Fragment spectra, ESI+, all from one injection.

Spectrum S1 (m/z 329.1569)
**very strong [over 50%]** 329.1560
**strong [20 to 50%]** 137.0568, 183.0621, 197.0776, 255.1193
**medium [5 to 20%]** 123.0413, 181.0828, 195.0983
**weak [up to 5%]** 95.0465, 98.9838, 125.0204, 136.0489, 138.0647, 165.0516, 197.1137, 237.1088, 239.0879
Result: Ranked ion formulas (unconfirmed): C14H26NaO7+ (100% of fragment height). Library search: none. tR 4.2 min.

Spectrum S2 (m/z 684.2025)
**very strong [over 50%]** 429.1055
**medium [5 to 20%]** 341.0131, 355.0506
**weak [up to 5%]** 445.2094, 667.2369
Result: Reads as siloxane background ion. This scan alone may not settle the call. tR 2.2 min.

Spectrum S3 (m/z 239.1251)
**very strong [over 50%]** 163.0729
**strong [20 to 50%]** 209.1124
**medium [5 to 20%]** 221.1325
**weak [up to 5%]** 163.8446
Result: Tentative composition C11H20NaO4+. tR 4.3 min.

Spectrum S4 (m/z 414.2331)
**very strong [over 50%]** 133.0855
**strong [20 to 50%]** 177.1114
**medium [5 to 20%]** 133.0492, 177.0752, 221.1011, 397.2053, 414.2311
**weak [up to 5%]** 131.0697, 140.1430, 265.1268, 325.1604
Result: Ranked ion formulas (unconfirmed): C17H36NO10+ (84% of fragment height). The first would be C17H32O10 as [M+NH4]+. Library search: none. tR 4.5 min.

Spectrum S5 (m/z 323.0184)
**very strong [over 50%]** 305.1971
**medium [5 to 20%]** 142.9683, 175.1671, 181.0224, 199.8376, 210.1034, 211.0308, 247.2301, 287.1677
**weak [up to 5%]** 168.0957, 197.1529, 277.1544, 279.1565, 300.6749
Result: Tentative composition C9H13N2O7P2+. tR 3.6 min.

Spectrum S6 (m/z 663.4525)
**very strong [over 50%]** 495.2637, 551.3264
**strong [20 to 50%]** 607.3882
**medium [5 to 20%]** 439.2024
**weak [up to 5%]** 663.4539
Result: Precursor loses C4H8 to 607.3882. Likely Tris(2,4-di-tert-butylphenyl)phosphate, CC(C)(C)c1ccc(OP(=O)(Oc2ccc(C(C)(C)C)cc2C(C)(C)C)Oc2ccc(C(C)(C)C)cc2C(C)(C)C)c(C(C)(C)C)c1 or a close isomer (C42H63O4P, [M+H]+). Likely class: Organic phosphoric acids and derivatives. tR 1.3 min.
Ranked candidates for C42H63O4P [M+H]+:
40% Tris(2,4-di-tert-butylphenyl)phosphate, CC(C)(C)c1ccc(OP(=O)(Oc2ccc(C(C)(C)C)cc2C(C)(C)C)Oc2ccc(C(C)(C)C)cc2C(C)(C)C)c(C(C)(C)C)c1
4% tris(3,5-ditert-butylphenyl) phosphate, CC(C)(C)c1cc(OP(=O)(Oc2cc(C(C)(C)C)cc(C(C)(C)C)c2)Oc2cc(C(C)(C)C)cc(C(C)(C)C)c2)cc(C(C)(C)C)c1
56% other

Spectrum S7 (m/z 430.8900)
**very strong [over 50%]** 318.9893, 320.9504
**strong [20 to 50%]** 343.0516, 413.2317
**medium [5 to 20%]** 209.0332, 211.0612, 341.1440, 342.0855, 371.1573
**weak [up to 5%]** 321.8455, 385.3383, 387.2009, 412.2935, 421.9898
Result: Reads as inorganic or metal-containing ion. This scan alone may not settle the call. tR 1.5 min.

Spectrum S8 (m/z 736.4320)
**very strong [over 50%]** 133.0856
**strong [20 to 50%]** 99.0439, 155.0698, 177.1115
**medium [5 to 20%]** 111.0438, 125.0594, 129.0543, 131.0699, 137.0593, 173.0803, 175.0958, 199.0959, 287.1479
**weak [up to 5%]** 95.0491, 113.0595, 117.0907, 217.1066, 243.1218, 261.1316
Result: Tentative composition C32H66NO17+. tR 3.0 min.

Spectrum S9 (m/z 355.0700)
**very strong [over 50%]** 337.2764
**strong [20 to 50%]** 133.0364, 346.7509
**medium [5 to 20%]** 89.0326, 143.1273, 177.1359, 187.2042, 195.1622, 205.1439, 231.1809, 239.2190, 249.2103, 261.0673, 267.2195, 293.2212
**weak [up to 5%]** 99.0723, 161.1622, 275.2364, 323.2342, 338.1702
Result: Reads as siloxane background ion. This scan alone may not settle the call. tR 3.8 min.

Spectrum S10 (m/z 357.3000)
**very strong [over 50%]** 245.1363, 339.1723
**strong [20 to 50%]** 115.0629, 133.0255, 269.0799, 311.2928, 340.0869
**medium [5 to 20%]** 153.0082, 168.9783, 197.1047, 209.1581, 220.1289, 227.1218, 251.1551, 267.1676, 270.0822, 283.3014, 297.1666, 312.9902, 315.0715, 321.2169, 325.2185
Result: Tentative composition C21H41O4+. Some main peaks are unassigned, so the spectrum may be mixed. tR 2.1 min.

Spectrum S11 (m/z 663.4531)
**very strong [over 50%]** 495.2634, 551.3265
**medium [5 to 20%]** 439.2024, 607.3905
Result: Precursor loses C4H8 to 607.3905. Likely Tris(2,4-di-tert-butylphenyl)phosphate, CC(C)(C)c1ccc(OP(=O)(Oc2ccc(C(C)(C)C)cc2C(C)(C)C)Oc2ccc(C(C)(C)C)cc2C(C)(C)C)c(C(C)(C)C)c1 or a close isomer (C42H63O4P, [M+H]+). Likely class: Organic phosphoric acids and derivatives. tR 2.4 min.
Ranked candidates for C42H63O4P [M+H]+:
40% Tris(2,4-di-tert-butylphenyl)phosphate, CC(C)(C)c1ccc(OP(=O)(Oc2ccc(C(C)(C)C)cc2C(C)(C)C)Oc2ccc(C(C)(C)C)cc2C(C)(C)C)c(C(C)(C)C)c1
4% tris(3,5-ditert-butylphenyl) phosphate, CC(C)(C)c1cc(OP(=O)(Oc2cc(C(C)(C)C)cc(C(C)(C)C)c2)Oc2cc(C(C)(C)C)cc(C(C)(C)C)c2)cc(C(C)(C)C)c1
56% other

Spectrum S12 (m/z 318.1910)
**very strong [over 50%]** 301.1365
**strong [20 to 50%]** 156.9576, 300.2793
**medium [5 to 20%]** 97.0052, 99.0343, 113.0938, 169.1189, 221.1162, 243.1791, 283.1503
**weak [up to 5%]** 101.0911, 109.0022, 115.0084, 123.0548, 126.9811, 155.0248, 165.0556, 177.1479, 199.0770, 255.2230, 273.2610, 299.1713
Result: Ion formula C15H28NO6+; adduct and structure open. This scan alone may not settle the call. Some main peaks are unassigned, so the spectrum may be mixed. tR 3.1 min.

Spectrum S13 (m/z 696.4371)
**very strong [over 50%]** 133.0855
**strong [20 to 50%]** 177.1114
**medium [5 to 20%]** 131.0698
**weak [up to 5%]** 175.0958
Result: [M+NH4]+ of C30H62O16; best candidate, uncertain: HO-PEG15-OH, OCCOCCOCCOCCOCCOCCOCCOCCOCCOCCOCCOCCOCCOCCOCCO. Likely class: Organooxygen compounds. tR 3.7 min.
Ranked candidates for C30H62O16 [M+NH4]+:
61% HO-PEG15-OH, OCCOCCOCCOCCOCCOCCOCCOCCOCCOCCOCCOCCOCCOCCOCCO
39% other

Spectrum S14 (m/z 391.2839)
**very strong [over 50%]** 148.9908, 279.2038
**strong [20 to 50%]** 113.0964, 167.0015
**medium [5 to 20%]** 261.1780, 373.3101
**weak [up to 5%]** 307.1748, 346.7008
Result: Tentative composition C24H39O4+. Some main peaks are unassigned, so the spectrum may be mixed. tR 3.4 min.

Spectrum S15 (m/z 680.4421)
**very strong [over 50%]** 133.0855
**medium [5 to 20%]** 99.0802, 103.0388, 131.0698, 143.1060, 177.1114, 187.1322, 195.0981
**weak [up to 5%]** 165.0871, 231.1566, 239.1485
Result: Peaks explained: 187.1322 C10H19O3+, 177.1114 C8H17O4+, 143.1060 C8H15O2+, 133.0855 C6H13O3+, 103.0388 C4H7O3+, 99.0802 C6H11O+. Tentative composition C30H66NO15+. tR 4.4 min.
Ranked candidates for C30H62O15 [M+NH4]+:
30% OCCOCCOCCOCCOCCOCCOCCCCOCCOCCOCCOCCOCCOCCOCCO
70% other

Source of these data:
Species: Homo sapiens
Mass spectrometer: LTQ Orbitrap Velos
This injection: method: lipidomics LC-MS/MS, HSST3 column, positive mode; time: 24 h; material: primary lung fibroblasts; treatment: icMERS-CoV infection
Dataset: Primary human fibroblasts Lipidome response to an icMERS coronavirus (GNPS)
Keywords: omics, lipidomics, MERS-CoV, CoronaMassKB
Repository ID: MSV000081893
